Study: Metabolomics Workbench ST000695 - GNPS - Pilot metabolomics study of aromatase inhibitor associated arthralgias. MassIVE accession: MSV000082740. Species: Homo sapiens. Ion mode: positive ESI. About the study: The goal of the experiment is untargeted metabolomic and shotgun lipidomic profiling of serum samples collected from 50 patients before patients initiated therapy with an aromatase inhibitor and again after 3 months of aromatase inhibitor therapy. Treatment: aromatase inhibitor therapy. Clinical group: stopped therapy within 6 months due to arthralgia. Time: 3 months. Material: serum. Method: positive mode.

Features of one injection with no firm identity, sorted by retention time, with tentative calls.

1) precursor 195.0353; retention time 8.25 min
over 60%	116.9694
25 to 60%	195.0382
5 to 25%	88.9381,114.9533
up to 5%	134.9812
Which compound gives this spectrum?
Reads as inorganic or metal-containing ion. (p = 0.80)

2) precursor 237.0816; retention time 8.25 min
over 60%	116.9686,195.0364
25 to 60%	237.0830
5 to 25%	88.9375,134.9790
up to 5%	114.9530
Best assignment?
Likely calcium adduct ion: CaC8H21O3S+. (p = 0.93)

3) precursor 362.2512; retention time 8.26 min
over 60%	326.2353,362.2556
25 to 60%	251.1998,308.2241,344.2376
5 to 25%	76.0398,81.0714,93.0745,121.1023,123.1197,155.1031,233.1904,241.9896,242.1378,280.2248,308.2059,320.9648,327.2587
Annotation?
C18H36NO6+; most likely C18H35NO6 as [M+H]+. No structure assigned. This scan alone may not settle the call. (p = 0.86).
Peaks:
- 362.2556 C18H36NO6+ precursor
- 326.2353 C18H32NO4+ loss of 2 H2O
- 308.2241 C18H30NO3+ loss of 3 H2O
- 308.2059 C14H30NO6+ loss of C4H6
- 251.1998 C16H27O2+ loss of C2H9NO4
- 233.1904 C16H25O+ loss of C2H11NO5
- 121.1023 C9H13+
- 76.0398 C2H6NO2+
Candidates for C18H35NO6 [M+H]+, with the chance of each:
- 0.14 O=C(O)CNC(=O)CCCCCCCC(O)C(O)CCCCCCO (in silico)
- 0.86 other

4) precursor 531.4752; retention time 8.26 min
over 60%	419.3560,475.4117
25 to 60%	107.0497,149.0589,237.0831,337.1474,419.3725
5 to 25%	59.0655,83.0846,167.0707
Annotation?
The ion is C35H63O3+. This scan alone may not settle the call.

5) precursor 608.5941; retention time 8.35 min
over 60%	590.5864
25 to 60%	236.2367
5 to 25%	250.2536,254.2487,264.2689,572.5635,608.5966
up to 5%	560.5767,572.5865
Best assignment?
Tentatively the lipid Cer 39:1;O2 (C39H77NO3, [M+H]+). (p = 0.62).
Peaks:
- 608.5966 C39H78NO3+ precursor
- 590.5864 C39H76NO2+ loss of H2O
- 560.5767 C38H74NO+ loss of CH4O2
- 264.2689 C18H34N+
- 254.2487 C16H32NO+
- 250.2536 C17H32N+
- 236.2367 C16H30N+

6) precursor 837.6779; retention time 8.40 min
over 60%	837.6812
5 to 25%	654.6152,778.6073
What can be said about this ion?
Likely the lipid SM 42:1;O2 (C47H95N2O6P, [M+Na]+). (p = 0.86).
Peaks:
- 837.6812 C47H95N2NaO6P+ precursor
- 778.6073 C44H86NNaO6P+ loss of C3H9N

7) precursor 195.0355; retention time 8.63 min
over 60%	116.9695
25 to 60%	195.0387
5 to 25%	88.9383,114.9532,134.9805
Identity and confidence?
Reads as inorganic or metal-containing ion. (p = 0.80)

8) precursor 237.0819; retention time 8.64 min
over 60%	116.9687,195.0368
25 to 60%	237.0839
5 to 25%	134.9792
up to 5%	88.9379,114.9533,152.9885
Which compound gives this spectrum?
Likely calcium adduct ion: CaC8H21O3S+. (p = 0.93)

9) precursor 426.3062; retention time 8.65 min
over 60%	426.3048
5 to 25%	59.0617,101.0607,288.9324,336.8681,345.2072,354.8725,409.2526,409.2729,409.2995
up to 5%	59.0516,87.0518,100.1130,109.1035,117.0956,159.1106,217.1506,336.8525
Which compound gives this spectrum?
Low-mass fragments fit 101.0607 C5H9O2+, 100.1130 C6H14N+.

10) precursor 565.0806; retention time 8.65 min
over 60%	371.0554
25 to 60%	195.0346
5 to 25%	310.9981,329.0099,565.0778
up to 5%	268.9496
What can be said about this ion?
Tentative formulas, best first: C16H27N2O16P2+ (88% of fragment height).

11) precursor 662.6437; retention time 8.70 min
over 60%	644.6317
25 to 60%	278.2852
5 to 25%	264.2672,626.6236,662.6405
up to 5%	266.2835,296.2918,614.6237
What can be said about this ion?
Tentatively the lipid Cer 43:2;O2 (C43H83NO3, [M+H]+). (p = 0.59).
Peaks:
- 662.6405 C43H84NO3+ precursor
- 644.6317 C43H82NO2+ loss of H2O
- 626.6236 C43H80NO+ loss of 2 H2O
- 278.2852 C19H36N+

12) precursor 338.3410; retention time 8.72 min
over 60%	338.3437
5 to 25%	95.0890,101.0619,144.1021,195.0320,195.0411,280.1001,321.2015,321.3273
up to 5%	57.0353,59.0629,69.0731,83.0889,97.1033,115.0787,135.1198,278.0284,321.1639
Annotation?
The ion is C22H44NO+. This scan alone may not settle the call.

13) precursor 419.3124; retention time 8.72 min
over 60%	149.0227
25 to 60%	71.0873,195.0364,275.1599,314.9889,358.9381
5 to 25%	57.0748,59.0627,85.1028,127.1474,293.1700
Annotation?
The ion is C26H43O4+. This scan alone may not settle the call.

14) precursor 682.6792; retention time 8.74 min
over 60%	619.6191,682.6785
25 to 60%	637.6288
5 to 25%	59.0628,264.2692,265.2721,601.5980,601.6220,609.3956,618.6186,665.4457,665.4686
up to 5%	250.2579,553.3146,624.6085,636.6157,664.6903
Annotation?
Tentative formulas, best first: C47H88NO+ (40% of fragment height).

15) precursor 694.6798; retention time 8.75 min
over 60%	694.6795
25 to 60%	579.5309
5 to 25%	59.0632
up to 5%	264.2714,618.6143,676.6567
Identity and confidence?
Reads as inorganic or metal-containing ion. (p = 0.80)
